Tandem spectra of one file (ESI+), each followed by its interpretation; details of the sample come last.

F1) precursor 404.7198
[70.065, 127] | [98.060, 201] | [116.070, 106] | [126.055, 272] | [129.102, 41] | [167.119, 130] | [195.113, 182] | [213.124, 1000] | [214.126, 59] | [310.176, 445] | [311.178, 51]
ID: Fragments with one fitting formula: 116.070 C5H10NO2+, 70.065 C4H8N+. Eluted at 92 s.

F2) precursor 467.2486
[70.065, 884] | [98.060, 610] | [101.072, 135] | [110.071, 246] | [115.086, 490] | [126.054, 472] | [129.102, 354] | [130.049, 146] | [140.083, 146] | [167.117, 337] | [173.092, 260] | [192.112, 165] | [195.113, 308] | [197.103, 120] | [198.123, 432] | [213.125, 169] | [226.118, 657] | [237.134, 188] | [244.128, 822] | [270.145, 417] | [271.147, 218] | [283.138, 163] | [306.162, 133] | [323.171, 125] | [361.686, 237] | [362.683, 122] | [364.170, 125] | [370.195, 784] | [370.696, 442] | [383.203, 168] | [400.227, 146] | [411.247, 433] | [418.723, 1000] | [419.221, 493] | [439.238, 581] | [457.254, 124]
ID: Fragments with one fitting formula: 115.086 C5H11N2O+, 101.072 C4H9N2O+, 70.065 C4H8N+. Eluted at 113 s.

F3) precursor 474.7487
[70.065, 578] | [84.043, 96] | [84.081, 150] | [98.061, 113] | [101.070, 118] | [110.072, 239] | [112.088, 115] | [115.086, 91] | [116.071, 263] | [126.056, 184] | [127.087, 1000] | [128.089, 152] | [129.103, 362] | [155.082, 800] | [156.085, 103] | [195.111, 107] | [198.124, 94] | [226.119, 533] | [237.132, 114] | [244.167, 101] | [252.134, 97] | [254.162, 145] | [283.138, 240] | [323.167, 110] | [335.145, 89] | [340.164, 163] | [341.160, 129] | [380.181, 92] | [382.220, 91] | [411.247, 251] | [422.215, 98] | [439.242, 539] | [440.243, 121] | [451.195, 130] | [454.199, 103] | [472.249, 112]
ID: Fragments with one fitting formula: 116.071 C5H10NO2+, 115.086 C5H11N2O+, 101.070 C4H9N2O+, 84.081 C5H10N+, 70.065 C4H8N+. Eluted at 109 s.

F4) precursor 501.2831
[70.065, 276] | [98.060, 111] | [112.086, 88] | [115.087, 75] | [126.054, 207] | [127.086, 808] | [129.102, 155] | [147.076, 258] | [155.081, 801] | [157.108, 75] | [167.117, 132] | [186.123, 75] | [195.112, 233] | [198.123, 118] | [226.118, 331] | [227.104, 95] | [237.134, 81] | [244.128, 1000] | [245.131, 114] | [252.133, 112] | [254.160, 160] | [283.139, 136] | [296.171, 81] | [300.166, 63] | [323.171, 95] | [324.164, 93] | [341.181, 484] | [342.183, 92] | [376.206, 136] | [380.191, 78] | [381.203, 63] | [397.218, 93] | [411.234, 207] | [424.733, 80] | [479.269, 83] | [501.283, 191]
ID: Fragments with one fitting formula: 147.076 C5H11N2O3+, 115.087 C5H11N2O+, 70.065 C4H8N+. Eluted at 138 s.

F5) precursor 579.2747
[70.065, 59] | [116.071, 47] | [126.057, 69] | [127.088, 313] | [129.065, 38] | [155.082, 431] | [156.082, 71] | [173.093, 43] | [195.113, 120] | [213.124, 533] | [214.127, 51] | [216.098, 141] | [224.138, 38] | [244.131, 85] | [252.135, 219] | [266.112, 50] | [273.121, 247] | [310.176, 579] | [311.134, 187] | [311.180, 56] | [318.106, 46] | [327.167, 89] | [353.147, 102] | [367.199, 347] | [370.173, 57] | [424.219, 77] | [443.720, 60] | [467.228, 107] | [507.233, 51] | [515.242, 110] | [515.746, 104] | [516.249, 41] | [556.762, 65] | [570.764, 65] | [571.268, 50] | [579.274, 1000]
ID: Fragments with one fitting formula: 116.071 C5H10NO2+, 70.065 C4H8N+. Eluted at 99 s.

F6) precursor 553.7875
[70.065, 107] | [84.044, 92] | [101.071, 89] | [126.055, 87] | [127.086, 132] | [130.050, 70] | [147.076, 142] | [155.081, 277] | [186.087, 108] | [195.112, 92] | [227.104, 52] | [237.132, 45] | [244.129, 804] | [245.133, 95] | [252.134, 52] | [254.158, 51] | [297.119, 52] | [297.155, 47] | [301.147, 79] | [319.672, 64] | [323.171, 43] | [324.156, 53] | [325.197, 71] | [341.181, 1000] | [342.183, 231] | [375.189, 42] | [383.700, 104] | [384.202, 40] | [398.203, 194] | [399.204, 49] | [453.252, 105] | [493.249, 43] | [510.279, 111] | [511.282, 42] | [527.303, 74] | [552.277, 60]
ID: Fragments with one fitting formula: 147.076 C5H11N2O3+, 101.071 C4H9N2O+, 84.044 C4H6NO+, 70.065 C4H8N+. Eluted at 129 s.

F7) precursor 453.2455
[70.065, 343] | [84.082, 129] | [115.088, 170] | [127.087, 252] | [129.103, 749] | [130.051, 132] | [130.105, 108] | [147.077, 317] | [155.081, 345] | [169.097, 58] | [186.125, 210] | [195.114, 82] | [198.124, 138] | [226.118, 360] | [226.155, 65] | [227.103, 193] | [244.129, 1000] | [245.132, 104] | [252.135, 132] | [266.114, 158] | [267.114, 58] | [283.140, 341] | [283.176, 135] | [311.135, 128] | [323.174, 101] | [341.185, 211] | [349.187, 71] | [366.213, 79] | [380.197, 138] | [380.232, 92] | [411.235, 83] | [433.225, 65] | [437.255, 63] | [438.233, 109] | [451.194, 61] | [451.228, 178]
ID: Fragments with one fitting formula: 130.051 C5H8NO3+, 84.082 C5H10N+, 70.065 C4H8N+. Eluted at 112 s.

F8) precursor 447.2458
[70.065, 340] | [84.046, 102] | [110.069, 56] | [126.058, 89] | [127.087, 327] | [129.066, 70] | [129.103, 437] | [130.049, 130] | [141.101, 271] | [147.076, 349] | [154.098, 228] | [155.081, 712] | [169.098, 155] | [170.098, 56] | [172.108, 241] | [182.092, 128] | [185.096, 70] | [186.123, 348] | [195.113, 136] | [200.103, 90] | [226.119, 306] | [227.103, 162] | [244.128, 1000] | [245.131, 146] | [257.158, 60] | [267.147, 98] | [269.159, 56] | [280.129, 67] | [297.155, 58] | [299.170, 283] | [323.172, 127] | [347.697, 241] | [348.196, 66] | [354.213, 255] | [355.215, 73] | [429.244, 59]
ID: Fragments with one fitting formula: 170.098 C12H12N+, 147.076 C5H11N2O3+, 84.046 C4H6NO+, 70.065 C4H8N+. Eluted at 116 s.

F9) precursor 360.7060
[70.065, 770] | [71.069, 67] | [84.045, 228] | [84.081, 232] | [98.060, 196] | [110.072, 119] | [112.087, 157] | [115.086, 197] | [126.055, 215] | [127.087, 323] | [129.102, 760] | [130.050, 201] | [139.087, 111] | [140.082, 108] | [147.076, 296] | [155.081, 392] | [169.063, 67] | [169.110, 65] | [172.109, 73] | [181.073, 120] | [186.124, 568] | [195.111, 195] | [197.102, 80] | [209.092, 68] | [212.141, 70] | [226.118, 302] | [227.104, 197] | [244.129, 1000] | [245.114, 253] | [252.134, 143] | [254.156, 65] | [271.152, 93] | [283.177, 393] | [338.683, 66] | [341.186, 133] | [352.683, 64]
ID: Fragments with one fitting formula: 147.076 C5H11N2O3+, 130.050 C5H8NO3+, 84.081 C5H10N+, 84.045 C4H6NO+, 70.065 C4H8N+. Eluted at 93 s.

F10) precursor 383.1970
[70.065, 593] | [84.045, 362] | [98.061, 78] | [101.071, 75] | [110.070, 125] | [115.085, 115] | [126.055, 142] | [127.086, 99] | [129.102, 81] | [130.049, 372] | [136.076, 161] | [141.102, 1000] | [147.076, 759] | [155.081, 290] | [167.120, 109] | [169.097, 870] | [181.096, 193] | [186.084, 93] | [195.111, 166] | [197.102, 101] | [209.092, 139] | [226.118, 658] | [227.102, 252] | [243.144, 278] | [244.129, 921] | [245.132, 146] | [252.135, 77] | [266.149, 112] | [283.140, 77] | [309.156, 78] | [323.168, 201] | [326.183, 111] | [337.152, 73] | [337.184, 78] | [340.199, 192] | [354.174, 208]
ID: Fragments with one fitting formula: 167.120 C9H15N2O+, 147.076 C5H11N2O3+, 101.071 C4H9N2O+, 98.061 C5H8NO+, 84.045 C4H6NO+, 70.065 C4H8N+. Eluted at 134 s.

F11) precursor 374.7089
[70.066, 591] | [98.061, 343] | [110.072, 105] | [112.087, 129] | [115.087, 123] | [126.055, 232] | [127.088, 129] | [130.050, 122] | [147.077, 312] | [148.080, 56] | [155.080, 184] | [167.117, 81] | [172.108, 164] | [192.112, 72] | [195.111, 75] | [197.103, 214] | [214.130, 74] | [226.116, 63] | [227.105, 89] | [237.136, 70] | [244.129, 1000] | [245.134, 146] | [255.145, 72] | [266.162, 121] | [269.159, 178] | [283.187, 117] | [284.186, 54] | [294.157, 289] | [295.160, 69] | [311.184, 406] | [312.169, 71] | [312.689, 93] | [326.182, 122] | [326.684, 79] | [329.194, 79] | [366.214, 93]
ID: Fragments with one fitting formula: 147.077 C5H11N2O3+, 130.050 C5H8NO3+, 115.087 C5H11N2O+, 70.066 C4H8N+. Eluted at 107 s.

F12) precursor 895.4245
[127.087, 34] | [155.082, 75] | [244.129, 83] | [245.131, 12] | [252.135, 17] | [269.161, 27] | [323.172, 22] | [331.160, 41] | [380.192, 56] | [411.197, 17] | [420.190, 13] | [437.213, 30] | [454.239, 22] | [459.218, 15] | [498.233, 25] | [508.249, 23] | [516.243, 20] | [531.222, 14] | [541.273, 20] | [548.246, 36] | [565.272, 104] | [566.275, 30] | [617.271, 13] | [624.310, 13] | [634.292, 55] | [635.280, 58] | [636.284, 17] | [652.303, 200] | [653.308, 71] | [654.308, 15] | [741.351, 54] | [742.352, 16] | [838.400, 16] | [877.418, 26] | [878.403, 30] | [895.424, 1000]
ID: Precursor loses NH3 to 878.403, H2O to 877.418. Eluted at 127 s.

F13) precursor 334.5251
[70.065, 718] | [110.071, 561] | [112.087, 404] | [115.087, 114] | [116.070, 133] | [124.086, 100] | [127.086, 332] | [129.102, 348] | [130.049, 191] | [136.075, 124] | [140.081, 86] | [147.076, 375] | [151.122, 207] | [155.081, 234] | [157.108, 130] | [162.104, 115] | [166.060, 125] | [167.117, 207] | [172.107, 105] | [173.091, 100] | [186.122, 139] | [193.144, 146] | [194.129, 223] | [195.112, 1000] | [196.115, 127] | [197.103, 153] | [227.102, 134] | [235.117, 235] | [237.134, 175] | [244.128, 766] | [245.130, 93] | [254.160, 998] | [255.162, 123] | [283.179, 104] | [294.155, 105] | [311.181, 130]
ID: Fragments with one fitting formula: 116.070 C5H10NO2+, 115.087 C5H11N2O+, 70.065 C4H8N+. Eluted at 138 s.

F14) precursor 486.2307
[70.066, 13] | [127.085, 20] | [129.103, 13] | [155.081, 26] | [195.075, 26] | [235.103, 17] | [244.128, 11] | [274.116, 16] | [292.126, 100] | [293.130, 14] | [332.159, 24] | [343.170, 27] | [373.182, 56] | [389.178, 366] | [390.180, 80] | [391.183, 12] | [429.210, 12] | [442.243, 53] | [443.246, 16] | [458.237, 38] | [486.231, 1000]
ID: [M+Na]+ of C22H33N5O6; a weak lead is NCC(=O)N1CCCC1C(=O)N1CCCC1C(=O)N1CCCC1C(=O)N1CCCC1C(=O)O or something close to it. Class: Polypeptides. Eluted at 131 s.
Peak formulas, by exact mass: 486.231 = precursor | 458.237 = C21H33N5NaO5+ | 442.243 = C21H33N5NaO4+ | 389.178 = C17H26N4NaO5+ | 195.075 = C7H12N2NaO3+ | 127.085 = C4H12N2NaO+
Chance of each structure for C22H33N5O6 [M+Na]+: 0.45 NCC(=O)N1CCCC1C(=O)N1CCCC1C(=O)N1CCCC1C(=O)N1CCCC1C(=O)O | 0.55 something else

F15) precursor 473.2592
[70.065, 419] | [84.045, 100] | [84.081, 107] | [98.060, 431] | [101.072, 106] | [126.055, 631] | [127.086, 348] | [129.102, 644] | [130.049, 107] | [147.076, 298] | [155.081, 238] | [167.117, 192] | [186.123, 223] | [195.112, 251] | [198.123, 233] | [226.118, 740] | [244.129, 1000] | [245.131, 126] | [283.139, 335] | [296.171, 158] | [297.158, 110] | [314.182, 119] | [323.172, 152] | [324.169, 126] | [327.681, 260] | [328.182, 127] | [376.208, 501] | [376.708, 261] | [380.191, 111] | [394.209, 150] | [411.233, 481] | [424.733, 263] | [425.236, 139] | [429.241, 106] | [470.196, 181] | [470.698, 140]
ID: Fragments with one fitting formula: 147.076 C5H11N2O3+, 101.072 C4H9N2O+, 84.081 C5H10N+, 84.045 C4H6NO+, 70.065 C4H8N+. Eluted at 133 s.

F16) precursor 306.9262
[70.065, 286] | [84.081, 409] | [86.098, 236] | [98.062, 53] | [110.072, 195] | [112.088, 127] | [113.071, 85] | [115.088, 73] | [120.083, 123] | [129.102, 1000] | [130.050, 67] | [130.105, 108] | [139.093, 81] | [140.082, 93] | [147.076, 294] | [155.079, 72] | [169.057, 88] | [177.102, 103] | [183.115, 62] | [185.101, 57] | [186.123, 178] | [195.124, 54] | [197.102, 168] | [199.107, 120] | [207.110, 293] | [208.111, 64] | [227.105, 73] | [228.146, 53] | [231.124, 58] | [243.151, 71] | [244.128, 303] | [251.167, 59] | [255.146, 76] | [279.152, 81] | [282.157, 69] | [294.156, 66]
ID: Fragments with one fitting formula: 86.098 C5H12N+, 84.081 C5H10N+, 70.065 C4H8N+. Eluted at 106 s.

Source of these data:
Source: Homo sapiens
Acquired on: maXis
Run details: extract: methanol; material: saliva; time: time point 9
Project: SEED - Saliva Metabolomics
